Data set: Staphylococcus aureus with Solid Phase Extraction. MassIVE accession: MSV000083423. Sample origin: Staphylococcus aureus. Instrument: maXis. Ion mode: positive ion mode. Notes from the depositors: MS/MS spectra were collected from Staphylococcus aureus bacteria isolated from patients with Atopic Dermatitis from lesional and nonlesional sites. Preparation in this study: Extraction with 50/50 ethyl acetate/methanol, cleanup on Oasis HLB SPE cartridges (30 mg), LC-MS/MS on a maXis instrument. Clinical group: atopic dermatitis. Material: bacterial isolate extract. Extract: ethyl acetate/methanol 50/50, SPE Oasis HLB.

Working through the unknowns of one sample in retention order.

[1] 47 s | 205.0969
mz 144.0807 abund 11 = C10H10N+
mz 146.0625 abund 8
mz 159.0915 abund 12 = C10H11N2+ tryptophan immonium
mz 181.9537 abund 12
mz 182.9870 abund 11
mz 188.0693 abund 100 = C11H10NO2+
mz 189.0705 abund 25
mz 190.8810 abund 4
Annotation: Likely Tryptophan, NC(Cc1c[nH]c2ccccc12)C(=O)O (C11H12N2O2, [M+H]+). Estimated probability 0.76.
Structure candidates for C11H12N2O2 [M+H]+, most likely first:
  Tryptophan, NC(Cc1c[nH]c2ccccc12)C(=O)O (0.76)
  other (0.24)

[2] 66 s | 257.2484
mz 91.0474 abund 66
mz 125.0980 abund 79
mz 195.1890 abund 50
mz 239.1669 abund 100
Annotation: Tentative composition C16H33O2+. This scan alone may not settle the call.

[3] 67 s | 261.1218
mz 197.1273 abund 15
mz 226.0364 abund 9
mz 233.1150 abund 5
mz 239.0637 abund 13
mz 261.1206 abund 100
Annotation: Tentative composition C14H17N2O3+. This scan alone may not settle the call.

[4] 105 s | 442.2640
mz 230.1135 abund 100 = C9H16N3O4+
mz 232.1152 abund 9
mz 244.1306 abund 9 = C10H18N3O4+
mz 244.1491 abund 9
mz 258.1084 abund 7 = C10H16N3O5+
mz 308.9823 abund 6
mz 317.0570 abund 11
mz 334.0550 abund 5
mz 344.1773 abund 13 = C15H26N3O6+
mz 404.8273 abund 9
Annotation: Likely formula C20H35N5O6 ([M+H]+, ion C20H36N5O6+). This scan alone may not settle the call. Estimated probability 0.75.
Structure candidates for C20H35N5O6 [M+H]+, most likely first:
  CCC(C)C(N)C(=O)NC(C(=O)N1CCCC1C(=O)NC(CC(N)=O)C(=O)O)C(C)C (in silico) (0.08)
  CC(C)CC(N)C(=O)NC(C(=O)N1CCCC1C(=O)NC(CC(N)=O)C(=O)O)C(C)C (in silico) (0.04)
  other (0.88)

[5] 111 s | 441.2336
mz 169.1347 abund 37 = C9H17N2O+
mz 170.1324 abund 4
mz 197.1326 abund 23 = C15H17+
mz 201.1115 abund 9
mz 227.0322 abund 11
mz 227.1012 abund 18 = C10H15N2O4+
mz 230.1075 abund 11
mz 245.1097 abund 11
mz 298.1132 abund 10
mz 317.1801 abund 11 = C13H25N4O5+
mz 326.1605 abund 14 = C16H24NO6+
mz 326.1838 abund 11 = C19H24N3O2+
mz 333.0556 abund 10
mz 341.0114 abund 12
mz 361.0006 abund 10
mz 370.2103 abund 9
mz 380.1605 abund 8
mz 441.2307 abund 100 = C20H33N4O7+ precursor
Annotation: Likely formula C20H32N4O7 ([M+H]+, ion C20H33N4O7+). This scan alone may not settle the call. Estimated probability 0.87.

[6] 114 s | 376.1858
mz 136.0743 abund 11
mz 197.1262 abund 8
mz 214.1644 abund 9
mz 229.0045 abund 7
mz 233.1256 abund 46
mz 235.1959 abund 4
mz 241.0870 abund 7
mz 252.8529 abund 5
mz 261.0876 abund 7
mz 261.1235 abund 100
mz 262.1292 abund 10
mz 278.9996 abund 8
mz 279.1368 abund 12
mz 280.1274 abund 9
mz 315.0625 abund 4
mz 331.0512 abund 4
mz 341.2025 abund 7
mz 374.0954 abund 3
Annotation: Tentative formulas, best first: C19H26N3O5+, score 0.22.

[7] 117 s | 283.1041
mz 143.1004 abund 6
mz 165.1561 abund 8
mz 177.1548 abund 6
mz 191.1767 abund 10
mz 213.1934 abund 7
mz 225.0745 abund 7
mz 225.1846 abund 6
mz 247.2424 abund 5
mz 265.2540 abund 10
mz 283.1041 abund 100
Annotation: Composition C14H16N2NaO3+; not identified further. Another ion of the same compound would help confirm this.

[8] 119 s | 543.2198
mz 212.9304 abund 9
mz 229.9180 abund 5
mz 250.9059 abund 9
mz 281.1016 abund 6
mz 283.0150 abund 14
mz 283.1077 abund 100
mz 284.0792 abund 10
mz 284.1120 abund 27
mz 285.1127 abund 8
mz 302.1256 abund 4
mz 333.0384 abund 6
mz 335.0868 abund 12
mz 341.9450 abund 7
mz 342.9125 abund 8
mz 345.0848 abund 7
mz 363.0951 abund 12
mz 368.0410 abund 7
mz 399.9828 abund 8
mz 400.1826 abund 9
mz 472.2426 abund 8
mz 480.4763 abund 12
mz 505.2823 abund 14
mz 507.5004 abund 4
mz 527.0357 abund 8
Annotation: Composition C28H32N4NaO6+; not identified further. This scan alone may not settle the call. Estimated probability 0.96.

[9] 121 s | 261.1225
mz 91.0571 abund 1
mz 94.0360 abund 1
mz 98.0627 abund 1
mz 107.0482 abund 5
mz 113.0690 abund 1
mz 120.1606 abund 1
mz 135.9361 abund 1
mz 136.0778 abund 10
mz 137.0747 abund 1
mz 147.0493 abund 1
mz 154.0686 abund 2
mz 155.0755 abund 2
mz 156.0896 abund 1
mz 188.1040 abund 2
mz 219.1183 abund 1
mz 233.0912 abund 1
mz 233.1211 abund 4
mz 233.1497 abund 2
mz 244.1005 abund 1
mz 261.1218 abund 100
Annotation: Composition C14H17N2O3+; not identified further. This scan alone may not settle the call.

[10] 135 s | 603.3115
mz 110.0702 abund 5 = C5H8N3+
mz 136.0661 abund 2
mz 147.0841 abund 3
mz 169.1339 abund 6 = C9H17N2O+
mz 196.9539 abund 2
mz 197.1256 abund 7
mz 200.0832 abund 3
mz 227.0978 abund 2 = C5H15N4O6+
mz 233.1299 abund 10
mz 244.1271 abund 48 = C10H18N3O4+
mz 246.1368 abund 2 = C12H16N5O+
mz 261.1226 abund 6 = C14H17N2O3+
mz 262.1264 abund 2
mz 271.0874 abund 2
mz 275.0993 abund 2
mz 300.0834 abund 2
mz 314.1782 abund 3
mz 323.2332 abund 2
mz 338.2051 abund 2
mz 360.1927 abund 6
mz 379.0831 abund 3 = C15H15N4O8+
mz 383.2198 abund 2
mz 407.1844 abund 3
mz 457.2399 abund 5
mz 504.2604 abund 6
mz 505.2453 abund 2
mz 506.2174 abund 2 = C23H32N5O8+
mz 603.3119 abund 100 = C29H43N6O8+ precursor
Annotation: Likely formula C29H42N6O8 ([M+H]+, ion C29H43N6O8+). Estimated probability 0.75.
Structure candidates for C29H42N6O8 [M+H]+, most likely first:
  CC(C)C(N)C(=O)N1CCCC1C(=O)NC(Cc1ccc(O)cc1)C(=O)N1CCCC1C(=O)NC(CCC(N)=O)C(=O)O (0.38)
  CC(C)C(NC(=O)C1CCCN1)C(=O)NC(Cc1ccc(O)cc1)C(=O)NC(CCC(N)=O)C(=O)N1CCCC1C(=O)O (in silico) (0.04)
  other (0.58)

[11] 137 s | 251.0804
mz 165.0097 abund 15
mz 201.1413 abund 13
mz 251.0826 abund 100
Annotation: Tentative composition C10H16N2NaO2S+. Another ion of the same compound would help confirm this. Estimated probability 0.73.

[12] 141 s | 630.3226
mz 179.1166 abund 3 = C10H15N2O+
mz 186.1236 abund 3 = C8H16N3O2+
mz 197.1247 abund 3 = C5H17N4O4+
mz 199.0961 abund 3
mz 203.0796 abund 4 = C11H11N2O2+
mz 222.1231 abund 9 = C11H16N3O2+
mz 231.1460 abund 3
mz 240.1292 abund 12 = C6H18N5O5+
mz 241.1367 abund 2 = C8H21N2O6+
mz 244.1268 abund 59
mz 245.1297 abund 12
mz 246.1423 abund 4 = C10H20N3O4+
mz 250.0352 abund 3
mz 276.1699 abund 3 = C15H22N3O2+
mz 323.1725 abund 3
mz 339.1869 abund 4
mz 369.1974 abund 4
mz 385.1515 abund 3 = C19H21N4O5+
mz 387.1960 abund 7
mz 391.1993 abund 6
mz 392.1779 abund 3
mz 405.2255 abund 3
mz 413.1795 abund 3
mz 415.2214 abund 3
mz 440.2607 abund 3
mz 549.2748 abund 3
mz 628.3444 abund 7
mz 630.3229 abund 100 = C30H44N7O8+ precursor
Annotation: Likely formula C30H43N7O8 ([M+H]+, ion C30H44N7O8+). Likely class: Polypeptides. This scan alone may not settle the call. Estimated probability 0.92.
Structure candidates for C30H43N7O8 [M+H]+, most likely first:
  NCCCCC(NC(=O)C1CCC(=O)N1)C(=O)NC(Cc1ccccc1)C(=O)N1CCCC1C(=O)NC(CCC(N)=O)C(=O)O (in silico) (0.21)
  other (0.79)

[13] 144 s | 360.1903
mz 116.0704 abund 15 = C5H10NO2+
mz 120.0799 abund 3
mz 126.0515 abund 2
mz 216.1371 abund 2
mz 217.1318 abund 46 = C13H17N2O+
mz 218.1376 abund 9
mz 245.0650 abund 3
mz 245.1271 abund 96 = C14H17N2O2+
mz 246.1291 abund 22
mz 247.1285 abund 2
mz 263.1395 abund 27 = C14H19N2O3+
mz 264.1456 abund 7
mz 319.0298 abund 3
mz 360.1928 abund 100 = C19H26N3O4+ precursor
Annotation: [M+H]+ of C19H25N3O4; probably Pro-Phe-Pro, O=C(NC(Cc1ccccc1)C(=O)N1CCCC1C(=O)O)C1CCCN1 or a near isomer. Likely class: Polypeptides. Estimated probability 0.71.
Structure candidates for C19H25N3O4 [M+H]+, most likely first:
  Pro-Phe-Pro, O=C(NC(Cc1ccccc1)C(=O)N1CCCC1C(=O)O)C1CCCN1 (0.71)
  Phe-Pro-Pro, NC(Cc1ccccc1)C(=O)N1CCCC1C(=O)N1CCCC1C(=O)O (0.08)
  other (0.21)

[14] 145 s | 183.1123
mz 98.0977 abund 7 = C6H12N+
mz 113.0692 abund 5 = C5H9N2O+
mz 127.1233 abund 8 = C7H15N2+
mz 131.9227 abund 4
mz 141.9622 abund 6
mz 155.0887 abund 9
mz 155.1160 abund 64 = C8H15N2O+
mz 159.9704 abund 13
mz 160.9788 abund 4
mz 165.1008 abund 7 = C9H13N2O+
mz 177.9769 abund 10
mz 178.0078 abund 2
mz 183.1118 abund 100 = C9H15N2O2+ precursor
Annotation: Likely formula C9H14N2O2 ([M+H]+, ion C9H15N2O2+). Estimated probability 0.81.
Structure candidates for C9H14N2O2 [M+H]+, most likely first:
  CN=c1on(C=O)c(C)c1C(C)C (0.12)
  Brevibactin C, CC(C)C=C1NC(=O)C(C)NC1=O (0.05)
  5-butylidene-6-oxopiperazine-2-carbaldehyde, CCCC=C1NCC(C=O)NC1=O (0.04)
  other (0.79)

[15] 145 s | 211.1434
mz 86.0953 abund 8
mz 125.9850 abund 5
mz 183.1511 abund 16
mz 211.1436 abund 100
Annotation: Likely formula C11H18N2O2 ([M+H]+, ion C11H19N2O2+).
